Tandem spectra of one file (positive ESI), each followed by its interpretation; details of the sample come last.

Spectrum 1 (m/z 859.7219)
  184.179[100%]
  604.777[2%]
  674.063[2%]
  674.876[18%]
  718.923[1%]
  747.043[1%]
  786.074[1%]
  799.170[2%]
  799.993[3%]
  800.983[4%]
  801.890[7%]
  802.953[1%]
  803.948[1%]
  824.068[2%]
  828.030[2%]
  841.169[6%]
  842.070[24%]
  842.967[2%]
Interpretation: Ion formula probably C49H100N2O7P+. This scan alone may not settle the call. Much of the strong signal is not assigned to this ion. It comes off at 62.4 min.

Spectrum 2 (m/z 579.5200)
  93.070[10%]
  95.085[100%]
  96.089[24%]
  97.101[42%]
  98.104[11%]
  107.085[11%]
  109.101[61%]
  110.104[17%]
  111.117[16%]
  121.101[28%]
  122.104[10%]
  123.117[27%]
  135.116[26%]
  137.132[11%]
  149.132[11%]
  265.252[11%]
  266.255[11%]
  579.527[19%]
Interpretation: Small ions: 149.132 C11H17+, 137.132 C10H17+, 135.116 C10H15+, 123.117 C9H15+, 121.101 C9H13+, 111.117 C8H15+, 109.101 C8H13+, 107.085 C8H11+, 97.101 C7H13+, 95.085 C7H11+, 93.070 C7H9+. It comes off at 62.1 min.

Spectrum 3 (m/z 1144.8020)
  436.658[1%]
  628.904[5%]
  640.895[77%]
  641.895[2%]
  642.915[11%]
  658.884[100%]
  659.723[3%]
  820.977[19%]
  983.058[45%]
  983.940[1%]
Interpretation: Ion formula probably C62H114NO17+. This scan alone may not settle the call. Much of the strong signal is not assigned to this ion. It comes off at 62.1 min.

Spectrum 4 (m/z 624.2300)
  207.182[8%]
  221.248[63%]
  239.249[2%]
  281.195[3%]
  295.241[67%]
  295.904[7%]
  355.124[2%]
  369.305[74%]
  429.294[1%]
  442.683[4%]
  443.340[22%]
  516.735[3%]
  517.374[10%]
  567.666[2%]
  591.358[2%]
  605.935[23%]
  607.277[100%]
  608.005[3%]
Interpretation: Reads as siloxane background ion. This scan alone may not settle the call. It comes off at 62.2 min.

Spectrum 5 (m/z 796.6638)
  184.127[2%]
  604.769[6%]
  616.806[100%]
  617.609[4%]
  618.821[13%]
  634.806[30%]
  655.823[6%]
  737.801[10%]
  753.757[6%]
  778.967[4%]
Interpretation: The ion is C47H90NO8+. This scan alone may not settle the call. Much of the strong signal is not assigned to this ion. It comes off at 62.5 min.

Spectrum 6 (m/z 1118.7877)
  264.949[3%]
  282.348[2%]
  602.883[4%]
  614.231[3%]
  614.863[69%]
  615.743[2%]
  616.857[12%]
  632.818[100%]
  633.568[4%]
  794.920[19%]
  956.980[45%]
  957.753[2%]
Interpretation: The ion is C60H112NO17+. This scan alone may not settle the call. Much of the strong signal is not assigned to this ion. It comes off at 62.2 min.

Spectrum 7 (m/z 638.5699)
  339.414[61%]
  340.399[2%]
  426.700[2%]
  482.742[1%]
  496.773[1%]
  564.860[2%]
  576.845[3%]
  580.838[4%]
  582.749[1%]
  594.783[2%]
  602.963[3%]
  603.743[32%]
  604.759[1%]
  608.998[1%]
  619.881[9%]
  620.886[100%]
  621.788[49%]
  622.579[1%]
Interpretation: The ion is C39H76NO5+. This scan alone may not settle the call. Much of the strong signal is not assigned to this ion. It comes off at 62.0 min.

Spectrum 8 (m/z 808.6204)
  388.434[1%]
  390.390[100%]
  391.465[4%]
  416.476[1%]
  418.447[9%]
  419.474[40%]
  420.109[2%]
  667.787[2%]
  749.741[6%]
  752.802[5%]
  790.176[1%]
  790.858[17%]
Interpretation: Ion formula probably C47H87NO7P+. This scan alone may not settle the call. Much of the strong signal is not assigned to this ion. It comes off at 62.4 min.

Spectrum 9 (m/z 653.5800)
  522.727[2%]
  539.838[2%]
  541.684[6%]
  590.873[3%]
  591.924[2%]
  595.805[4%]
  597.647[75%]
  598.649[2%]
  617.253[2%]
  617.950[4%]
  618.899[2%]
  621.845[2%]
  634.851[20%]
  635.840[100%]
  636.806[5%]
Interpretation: Reads as inorganic or metal-containing ion. It comes off at 62.0 min.

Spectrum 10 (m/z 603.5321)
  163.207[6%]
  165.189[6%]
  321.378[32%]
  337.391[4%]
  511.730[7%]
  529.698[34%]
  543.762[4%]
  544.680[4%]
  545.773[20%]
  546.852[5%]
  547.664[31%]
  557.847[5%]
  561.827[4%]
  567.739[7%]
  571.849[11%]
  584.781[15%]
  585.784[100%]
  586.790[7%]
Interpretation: The ion is C39H71O4+. This scan alone may not settle the call. It comes off at 62.1 min.

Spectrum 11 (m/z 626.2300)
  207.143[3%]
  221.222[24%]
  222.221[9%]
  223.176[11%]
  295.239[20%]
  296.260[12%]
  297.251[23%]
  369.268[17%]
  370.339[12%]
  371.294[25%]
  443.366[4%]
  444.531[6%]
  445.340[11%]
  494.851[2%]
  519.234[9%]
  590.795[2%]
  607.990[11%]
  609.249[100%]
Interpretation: Reads as siloxane background ion. This scan alone may not settle the call. It comes off at 62.2 min.

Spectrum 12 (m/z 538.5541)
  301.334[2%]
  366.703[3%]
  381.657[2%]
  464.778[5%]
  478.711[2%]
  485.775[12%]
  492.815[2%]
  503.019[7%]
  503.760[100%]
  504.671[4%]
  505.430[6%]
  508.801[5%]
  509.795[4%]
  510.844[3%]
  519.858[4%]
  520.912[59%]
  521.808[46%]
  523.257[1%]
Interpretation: The ion is C35H72NO2+. This scan alone may not settle the call. It comes off at 62.5 min.

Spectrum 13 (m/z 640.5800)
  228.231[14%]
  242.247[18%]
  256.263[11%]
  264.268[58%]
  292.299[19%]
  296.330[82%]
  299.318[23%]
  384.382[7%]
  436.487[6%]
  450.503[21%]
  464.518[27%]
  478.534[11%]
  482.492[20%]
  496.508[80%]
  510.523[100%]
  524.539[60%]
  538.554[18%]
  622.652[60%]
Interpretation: Ion formula probably C39H78NO5+. This scan alone may not settle the call. It comes off at 62.1 min.
Assigned peaks: 228.231 C14H30NO+; 242.247 C15H32NO+; 256.263 C16H34NO+; 264.268 C18H34N+; 292.299 C20H38N+; 296.330 C20H42N+; 384.382 C24H50NO2+; 436.487 C30H62N+; 450.503 C31H64N+; 464.518 C32H66N+; 478.534 C33H68N+; 482.492 C31H64NO2+; 496.508 C32H66NO2+; 510.523 C33H68NO2+; 524.539 C34H70NO2+; 538.554 C35H72NO2+

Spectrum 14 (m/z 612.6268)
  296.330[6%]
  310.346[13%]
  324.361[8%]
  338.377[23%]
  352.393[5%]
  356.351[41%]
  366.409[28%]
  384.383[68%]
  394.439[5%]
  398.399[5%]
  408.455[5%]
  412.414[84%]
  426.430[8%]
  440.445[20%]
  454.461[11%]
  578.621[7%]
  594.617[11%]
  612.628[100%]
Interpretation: Ion formula probably C39H82NO3+. It comes off at 62.4 min.
Assigned peaks: 296.330 C20H42N+; 310.346 C21H44N+; 324.361 C22H46N+; 338.377 C23H48N+; 352.393 C24H50N+; 356.351 C22H46NO2+; 366.409 C25H52N+; 384.383 C24H50NO2+; 394.439 C27H56N+; 398.399 C25H52NO2+; 408.455 C28H58N+; 412.414 C26H54NO2+; 426.430 C27H56NO2+; 440.445 C28H58NO2+; 454.461 C29H60NO2+; 594.617 C39H80NO2+ loss of H2O; 612.628 C39H82NO3+ (precursor)

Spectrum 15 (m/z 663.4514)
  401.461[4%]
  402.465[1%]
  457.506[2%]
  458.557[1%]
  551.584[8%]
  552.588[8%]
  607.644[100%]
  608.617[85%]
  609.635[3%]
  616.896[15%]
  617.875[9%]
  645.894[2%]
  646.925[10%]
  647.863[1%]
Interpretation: Ion formula probably C42H64O4P+. This scan alone may not settle the call. Much of the strong signal is not assigned to this ion. It comes off at 62.5 min.

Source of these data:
Species: Homo sapiens
Acquired on: LTQ Orbitrap Velos
Preparation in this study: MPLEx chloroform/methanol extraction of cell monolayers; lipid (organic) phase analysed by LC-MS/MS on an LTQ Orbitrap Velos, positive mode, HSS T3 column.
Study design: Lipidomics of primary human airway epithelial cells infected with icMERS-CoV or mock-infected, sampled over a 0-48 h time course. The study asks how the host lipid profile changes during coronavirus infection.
Run details: material: primary human airway epithelial cells; treatment: icMERS-CoV infection; method: lipidomics LC-MS/MS positive mode, HSS T3 column, LTQ Orbitrap Velos; time: 24 h
Study: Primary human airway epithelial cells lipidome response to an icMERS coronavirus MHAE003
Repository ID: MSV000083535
